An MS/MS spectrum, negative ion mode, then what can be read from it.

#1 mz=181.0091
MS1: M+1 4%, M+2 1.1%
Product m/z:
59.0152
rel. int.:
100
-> Likely salt cluster ion: C4H7O5Na2-. This scan alone may not settle the call. Eluted at 5.9 min. CE 30.

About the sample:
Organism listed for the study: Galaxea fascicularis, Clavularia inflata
Mass spectrometer: ABI Sciex 6600 TripleTOF
Treatment: heat stress (33 °C)
Time: 72 h
Material: whole coral holobiont
Method: HILIC, negative mode
Run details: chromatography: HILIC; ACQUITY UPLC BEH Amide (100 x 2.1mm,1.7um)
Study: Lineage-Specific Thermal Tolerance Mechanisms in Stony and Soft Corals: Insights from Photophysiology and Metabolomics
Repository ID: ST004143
